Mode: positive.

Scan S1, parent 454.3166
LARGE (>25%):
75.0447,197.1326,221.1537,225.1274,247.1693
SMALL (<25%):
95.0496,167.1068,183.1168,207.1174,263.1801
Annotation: Ion C25H44NO6+, likely [M+NH4]+ of C25H40O6; structure open. Confidence 0.90. Elutes at 8.3 min.
Assigned peaks: 75.0447 = C3H7O2+; 95.0496 = C6H7O+; 167.1068 = C10H15O2+; 183.1168 = C14H15+; 197.1326 = C15H17+; 207.1174 = C16H15+; 221.1537 = C14H21O2+; 225.1274 = C16H17O+; 247.1693 = C16H23O2+

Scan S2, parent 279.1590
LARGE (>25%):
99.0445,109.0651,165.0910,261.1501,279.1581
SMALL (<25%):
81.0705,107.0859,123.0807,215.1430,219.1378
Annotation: Ion C16H23O4+, likely [M+H]+ of C16H22O4; structure open. Confidence 0.75. Elutes at 8.2 min.
Assigned peaks: 81.0705 = C6H9+; 99.0445 = C5H7O2+; 107.0859 = C8H11+; 109.0651 = C7H9O+; 165.0910 = C10H13O2+; 215.1430 = C15H19O+ (loss of CH2O2 + H2O); 219.1378 = C14H19O2+ (loss of C2H4O2); 279.1581 = C16H23O4+ precursor

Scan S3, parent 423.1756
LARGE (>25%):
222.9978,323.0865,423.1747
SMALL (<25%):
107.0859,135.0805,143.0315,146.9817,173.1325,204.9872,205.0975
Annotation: Best ion formula, uncertain: C16H33NaO9P+. Another ion of the same compound would help confirm this. Confidence 0.73. Elutes at 8.4 min.
Assigned peaks: 107.0859 = C8H11+; 143.0315 = C4H8NaO4+; 146.9817 = C2H5NaO4P+; 173.1325 = C13H17+; 204.9872 = C4H7NaO6P+; 205.0975 = C7H19NaO3P+; 222.9978 = C4H9NaO7P+; 323.0865 = C10H21NaO8P+; 423.1747 = C16H33NaO9P+ precursor

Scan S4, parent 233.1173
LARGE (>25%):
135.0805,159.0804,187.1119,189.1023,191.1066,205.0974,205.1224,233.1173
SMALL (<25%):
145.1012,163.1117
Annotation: The ion is C14H17O3+. Confidence 1.00. Elutes at 9.6 min.
Assigned peaks: 159.0804 = C11H11O+ (loss of C3H6O2); 163.1117 = C11H15O+ (loss of C3H2O2); 187.1119 = C13H15O+ (loss of CH2O2); 191.1066 = C12H15O2+ (loss of C2H2O); 205.1224 = C13H17O2+ (loss of CO); 233.1173 = C14H17O3+ precursor

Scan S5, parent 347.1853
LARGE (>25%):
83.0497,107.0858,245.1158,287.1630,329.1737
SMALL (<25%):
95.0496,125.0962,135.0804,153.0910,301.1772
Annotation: The ion is C20H27O5+. Confidence 0.99. Elutes at 8.0 min.
Assigned peaks: 83.0497 = C5H7O+; 95.0496 = C6H7O+; 107.0858 = C8H11+; 125.0962 = C8H13O+; 153.0910 = C9H13O2+

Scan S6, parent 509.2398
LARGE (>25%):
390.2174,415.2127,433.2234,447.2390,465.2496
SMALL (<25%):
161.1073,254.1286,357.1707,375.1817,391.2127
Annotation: Ion C27H33N4O6+, likely [M+H]+ of C27H32N4O6; structure open. Confidence 0.78. Elutes at 7.6 min.
Assigned peaks: 161.1073 = C10H13N2+; 254.1286 = C15H16N3O+; 390.2174 = C24H28N3O2+; 433.2234 = C25H29N4O3+ (loss of C2H4O3); 447.2390 = C26H31N4O3+ (loss of CH2O3); 465.2496 = C26H33N4O4+ (loss of CO2)

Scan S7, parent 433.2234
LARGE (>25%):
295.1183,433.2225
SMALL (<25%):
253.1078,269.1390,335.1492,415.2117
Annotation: Ion C25H29N4O3+, likely [M+H]+ of C25H28N4O3; structure open. Elutes at 7.7 min.

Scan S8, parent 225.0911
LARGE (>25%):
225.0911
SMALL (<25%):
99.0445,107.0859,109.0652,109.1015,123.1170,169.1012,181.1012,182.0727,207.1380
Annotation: Best ion formula, uncertain: C15H13O2+. Elutes at 9.4 min.

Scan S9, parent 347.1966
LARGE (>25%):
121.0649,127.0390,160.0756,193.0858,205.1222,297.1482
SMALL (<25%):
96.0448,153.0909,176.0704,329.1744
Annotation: Best ion formula, uncertain: C19H27N2O4+. Confidence 0.56. Elutes at 8.2 min.
Assigned peaks: 96.0448 = C5H6NO+; 121.0649 = C8H9O+; 127.0390 = C6H7O3+; 153.0909 = C9H13O2+; 160.0756 = C10H10NO+; 176.0704 = C10H10NO2+; 193.0858 = C11H13O3+; 205.1222 = C13H17O2+

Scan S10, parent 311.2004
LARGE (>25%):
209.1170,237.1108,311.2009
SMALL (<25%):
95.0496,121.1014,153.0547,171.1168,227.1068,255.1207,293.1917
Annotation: Best ion formula, uncertain: C21H27O2+. Some main peaks are unassigned, so the spectrum may be mixed. Elutes at 9.3 min.

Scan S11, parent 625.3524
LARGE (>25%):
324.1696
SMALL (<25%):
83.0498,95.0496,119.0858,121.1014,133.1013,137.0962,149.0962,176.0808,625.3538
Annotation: Best ion formula, uncertain: C38H50NaO6+. Another ion of the same compound would help confirm this. Confidence 0.56. Elutes at 9.9 min.
Assigned peaks: 83.0498 = C5H7O+; 95.0496 = C6H7O+; 119.0858 = C9H11+; 137.0962 = C9H13O+; 324.1696 = C19H25NaO3+•; 625.3538 = C38H50NaO6+ precursor

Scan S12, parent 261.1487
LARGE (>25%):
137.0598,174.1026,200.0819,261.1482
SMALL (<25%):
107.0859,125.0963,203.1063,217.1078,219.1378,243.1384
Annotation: Ion C16H21O3+, likely [M+H]+ of C16H20O3; structure open. Confidence 0.73. Elutes at 7.6 min.
Assigned peaks: 107.0859 = C8H11+; 125.0963 = C8H13O+; 137.0598 = C8H9O2+; 203.1063 = C13H15O2+ (loss of C3H6O); 219.1378 = C14H19O2+ (loss of C2H2O); 243.1384 = C16H19O2+ (loss of H2O); 261.1482 = C16H21O3+ precursor

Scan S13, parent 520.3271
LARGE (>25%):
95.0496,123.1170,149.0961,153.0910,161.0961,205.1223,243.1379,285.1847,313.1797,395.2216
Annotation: Ion C29H46NO7+, likely [M+NH4]+ of C29H42O7; structure open. Confidence 0.93. Elutes at 9.6 min.
Possible structures for C29H42O7 [M+NH4]+ (probability): 3beta-Methoxy-2,3-dihydrowithaferin A, COC1CC(=O)C2(C)C3CCC4(C)C(C(C)C5CC(C)=C(CO)C(=O)O5)CCC4C3CC3OC32C1O: 9%; Spirofungin A, CC(C=CC(O)C(C)C=CC(=O)O)=CCC1OC2(CCC(C)C(C=CC(C)=CC(=O)O)O2)CCC1C: 6%; none of these: 85%
Assigned peaks: 95.0496 = C6H7O+; 123.1170 = C9H15+; 153.0910 = C9H13O2+; 161.0961 = C11H13O+; 205.1223 = C13H17O2+; 243.1379 = C16H19O2+; 285.1847 = C19H25O2+; 313.1797 = C20H25O3+

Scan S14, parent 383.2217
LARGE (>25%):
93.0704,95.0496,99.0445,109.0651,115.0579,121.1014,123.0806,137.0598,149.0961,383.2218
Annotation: Ion C24H31O4+, likely [M+H]+ of C24H30O4; structure open. Confidence 0.86. Elutes at 8.9 min.
Assigned peaks: 93.0704 = C7H9+; 95.0496 = C6H7O+; 99.0445 = C5H7O2+; 109.0651 = C7H9O+; 137.0598 = C8H9O2+; 383.2218 = C24H31O4+ precursor

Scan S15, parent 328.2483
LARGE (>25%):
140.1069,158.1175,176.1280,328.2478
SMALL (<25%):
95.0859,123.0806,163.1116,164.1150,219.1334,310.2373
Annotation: [M+H]+ of C18H33NO4; probably CC(C)CC1NC(=O)CCCCCCCC(C)OC(=O)CC1O or a near isomer. Confidence 0.74. Elutes at 8.9 min.
Possible structures for C18H33NO4 [M+H]+ (probability): CC(C)CC1NC(=O)CCCCCCCC(C)OC(=O)CC1O: 31%; none of these: 69%
Assigned peaks: 95.0859 = C7H11+; 140.1069 = C8H14NO+; 158.1175 = C8H16NO2+; 163.1116 = C11H15O+; 176.1280 = C8H18NO3+; 310.2373 = C18H32NO3+ (loss of H2O); 328.2478 = C18H34NO4+ precursor

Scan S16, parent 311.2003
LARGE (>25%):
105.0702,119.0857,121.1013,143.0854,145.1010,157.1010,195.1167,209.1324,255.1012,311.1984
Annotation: Low-mass fragments fit 157.1010 C12H13+, 143.0854 C11H11+, 119.0857 C9H11+, 105.0702 C8H9+. Formula: undetermined. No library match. Elutes at 9.8 min.

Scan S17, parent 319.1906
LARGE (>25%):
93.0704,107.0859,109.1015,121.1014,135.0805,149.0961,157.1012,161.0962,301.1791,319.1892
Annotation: Ion C19H27O4+, likely [M+H]+ of C19H26O4; structure open. Confidence 0.75. Elutes at 8.2 min.
Assigned peaks: 93.0704 = C7H9+; 107.0859 = C8H11+; 109.1015 = C8H13+; 157.1012 = C12H13+; 161.0962 = C11H13O+; 319.1892 = C19H27O4+ precursor

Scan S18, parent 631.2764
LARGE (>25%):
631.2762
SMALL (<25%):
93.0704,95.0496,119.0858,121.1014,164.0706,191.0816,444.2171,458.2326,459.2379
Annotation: Low-mass fragments fit 119.0858 C9H11+, 95.0496 C6H7O+, 93.0704 C7H9+. Tentative formulas, best first: C34H39N4O8+ 0.09. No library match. Elutes at 8.1 min.

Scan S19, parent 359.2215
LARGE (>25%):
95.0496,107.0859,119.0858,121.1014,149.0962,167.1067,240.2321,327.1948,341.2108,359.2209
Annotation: Ion C22H31O4+, likely [M+H]+ of C22H30O4; structure open. Confidence 0.76. Elutes at 8.4 min.
Assigned peaks: 95.0496 = C6H7O+; 107.0859 = C8H11+; 119.0858 = C9H11+; 167.1067 = C10H15O2+; 341.2108 = C22H29O3+ (loss of H2O); 359.2209 = C22H31O4+ precursor

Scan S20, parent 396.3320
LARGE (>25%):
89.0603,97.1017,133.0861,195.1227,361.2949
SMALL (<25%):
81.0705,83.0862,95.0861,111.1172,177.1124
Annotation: Ion C20H46NO6+, likely [M+NH4]+ of C20H42O6; structure open. Confidence 0.97. Elutes at 8.9 min.
Possible structures for C20H42O6 [M+NH4]+ (probability): CCCCCCCCCCC(O)COCCOCCOCCOCCO: 23%; OCCCCCCCCCCCCOCCOCCOCCOCCO: 6%; none of these: 71%
Assigned peaks: 81.0705 = C6H9+; 83.0862 = C6H11+; 89.0603 = C4H9O2+; 95.0861 = C7H11+; 97.1017 = C7H13+; 111.1172 = C8H15+; 177.1124 = C8H17O4+; 195.1227 = C8H19O5+; 361.2949 = C20H41O5+ (loss of H2O + NH3)

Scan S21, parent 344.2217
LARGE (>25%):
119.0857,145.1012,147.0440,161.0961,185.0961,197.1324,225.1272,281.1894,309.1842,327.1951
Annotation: Probably not a sample metabolite as such: calcium adduct ion, CaC15H34N3O3+. Confidence 0.51. Elutes at 9.8 min.

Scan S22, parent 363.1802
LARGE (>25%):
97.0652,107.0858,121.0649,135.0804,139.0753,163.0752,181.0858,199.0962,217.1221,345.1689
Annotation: Ion C20H27O6+, likely [M+H]+ of C20H26O6; structure open. Confidence 0.86. Elutes at 8.7 min.
Assigned peaks: 97.0652 = C6H9O+; 107.0858 = C8H11+; 121.0649 = C8H9O+; 139.0753 = C8H11O2+; 163.0752 = C10H11O2+; 181.0858 = C10H13O3+; 199.0962 = C10H15O4+; 217.1221 = C14H17O2+

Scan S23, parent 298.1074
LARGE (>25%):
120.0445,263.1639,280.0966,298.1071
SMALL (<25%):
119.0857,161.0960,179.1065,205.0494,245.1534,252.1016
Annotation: Ion C17H16NO4+, likely [M+H]+ of C17H15NO4; structure open. Confidence 0.86. Elutes at 7.9 min.
Assigned peaks: 119.0857 = C9H11+; 120.0445 = C7H6NO+; 161.0960 = C11H13O+; 205.0494 = C11H9O4+ (loss of C6H7N); 252.1016 = C16H14NO2+ (loss of CH2O2); 280.0966 = C17H14NO3+ (loss of H2O); 298.1071 = C17H16NO4+ precursor

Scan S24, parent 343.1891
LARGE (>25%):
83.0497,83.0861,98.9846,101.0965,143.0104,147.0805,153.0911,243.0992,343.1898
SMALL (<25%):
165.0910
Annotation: Best ion formula, uncertain: C21H27O4+. Another ion of the same compound would help confirm this. Confidence 0.80. Elutes at 8.2 min.
Assigned peaks: 83.0497 = C5H7O+; 83.0861 = C6H11+; 101.0965 = C6H13O+; 147.0805 = C10H11O+; 153.0911 = C9H13O2+; 165.0910 = C10H13O2+; 343.1898 = C21H27O4+ precursor

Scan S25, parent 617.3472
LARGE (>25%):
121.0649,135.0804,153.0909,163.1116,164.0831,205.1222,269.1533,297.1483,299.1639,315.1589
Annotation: Tentative formulas, best first: C38H49O7+ 0.76. Top candidate: [M+H]+ of C38H48O7. Under C38H49O7+: assigned ions: 315.1589 C19H23O4+, 299.1639 C19H23O3+, 297.1483 C19H21O3+, 269.1533 C18H21O2+, 205.1222 C13H17O2+, 163.1116 C11H15O+, 153.0909 C9H13O2+, 121.0649 C8H9O+. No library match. Elutes at 9.7 min.

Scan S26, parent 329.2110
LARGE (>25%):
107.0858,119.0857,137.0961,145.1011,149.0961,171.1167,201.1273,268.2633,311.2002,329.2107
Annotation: The ion is C21H29O3+. Confidence 0.99. Elutes at 9.9 min.
Possible structures for C21H28O3 [M+H]+ (probability): CC(C=CC=C(C)C=CC1=C(C)C(C=O)C(O)CC1(C)C)=CC=O: 6%; CC(C=CC1=C(C)C(=O)C(=CO)CC1(C)C)=CC=CC(C)=CCO: 5%; none of these: 89%
Assigned peaks: 107.0858 = C8H11+; 119.0857 = C9H11+; 137.0961 = C9H13O+; 171.1167 = C13H15+; 201.1273 = C14H17O+; 311.2002 = C21H27O2+ (loss of H2O); 329.2107 = C21H29O3+ precursor

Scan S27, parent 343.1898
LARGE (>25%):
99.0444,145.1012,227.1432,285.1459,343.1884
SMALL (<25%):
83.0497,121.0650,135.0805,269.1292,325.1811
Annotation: Low-mass fragments fit 121.0650 C8H9O+, 99.0444 C5H7O2+, 83.0497 C5H7O+. Formula: undetermined. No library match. Elutes at 8.9 min.

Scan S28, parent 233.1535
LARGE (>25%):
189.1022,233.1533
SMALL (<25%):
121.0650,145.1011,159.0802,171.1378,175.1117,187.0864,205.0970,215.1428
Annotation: The ion is C15H21O2+. Confidence 1.00. Elutes at 8.6 min.
Assigned peaks: 121.0650 = C8H9O+; 159.0802 = C11H11O+ (loss of C4H10O); 175.1117 = C12H15O+ (loss of C3H6O); 215.1428 = C15H19O+ (loss of H2O); 233.1533 = C15H21O2+ precursor

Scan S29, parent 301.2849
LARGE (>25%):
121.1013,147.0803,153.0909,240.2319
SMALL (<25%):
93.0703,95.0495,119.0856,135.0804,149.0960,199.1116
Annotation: Tentative formulas, best first: C17H37N2O2+ 0.52. Top candidate: [M+H]+ of C17H36N2O2. Under C17H37N2O2+: main product ions: 240.2319 C15H30NO+, 153.0909 C9H13O2+, 119.0856 C9H11+, 95.0495 C6H7O+, 93.0703 C7H9+. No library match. Elutes at 8.9 min.

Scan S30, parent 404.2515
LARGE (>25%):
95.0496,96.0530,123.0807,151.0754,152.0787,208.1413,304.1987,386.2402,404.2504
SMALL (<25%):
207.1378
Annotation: Mass differences fit H2O to 386.2402. Low-mass fragments fit 95.0496 C6H7O+. Formula: undetermined. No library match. Elutes at 8.6 min.

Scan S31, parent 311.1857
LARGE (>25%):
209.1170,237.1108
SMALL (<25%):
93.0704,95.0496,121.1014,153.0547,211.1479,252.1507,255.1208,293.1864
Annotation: Ion C17H27O5+, likely [M+H]+ of C17H26O5; structure open. A better scan would help confirm this. Confidence 0.83. Elutes at 9.3 min.
Assigned peaks: 93.0704 = C7H9+; 95.0496 = C6H7O+; 153.0547 = C8H9O3+; 209.1170 = C12H17O3+; 211.1479 = C16H19+

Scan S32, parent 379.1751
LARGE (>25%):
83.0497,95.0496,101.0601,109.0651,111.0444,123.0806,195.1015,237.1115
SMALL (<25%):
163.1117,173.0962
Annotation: Ion C20H27O7+, likely [M+H]+ of C20H26O7; structure open. Confidence 0.84. Elutes at 8.6 min.
Assigned peaks: 83.0497 = C5H7O+; 95.0496 = C6H7O+; 101.0601 = C5H9O2+; 109.0651 = C7H9O+; 111.0444 = C6H7O2+; 163.1117 = C11H15O+; 173.0962 = C12H13O+; 195.1015 = C11H15O3+; 237.1115 = C13H17O4+

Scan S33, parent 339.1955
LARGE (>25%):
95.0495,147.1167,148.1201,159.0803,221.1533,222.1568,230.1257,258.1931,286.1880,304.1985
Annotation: The ion is C22H27O3+. Another ion of the same compound would help confirm this. Some main peaks are unassigned, so the spectrum may be mixed. Elutes at 9.3 min.

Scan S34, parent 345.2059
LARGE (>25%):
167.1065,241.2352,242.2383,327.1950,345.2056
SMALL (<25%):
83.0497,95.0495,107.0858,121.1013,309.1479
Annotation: Ion C21H29O4+, likely [M+H]+ of C21H28O4; structure open. Confidence 0.84. Elutes at 8.6 min.
Possible structures for C21H28O4 [M+H]+ (probability): 21-hydroxypregn-4-ene-3,11,20-trione, CC12CCC(=O)C=C1CCC1C2C(=O)CC2(C)C(C(=O)CO)CCC12: 14%; none of these: 86%
Assigned peaks: 83.0497 = C5H7O+; 95.0495 = C6H7O+; 107.0858 = C8H11+; 167.1065 = C10H15O2+; 327.1950 = C21H27O3+ (loss of H2O); 345.2056 = C21H29O4+ precursor

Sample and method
Organism listed for the study: Bacillariophyta
Instrument: Q Exactive
Preparation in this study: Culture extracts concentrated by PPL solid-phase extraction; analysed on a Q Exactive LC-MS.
Extract: PPL solid-phase extraction
Dataset: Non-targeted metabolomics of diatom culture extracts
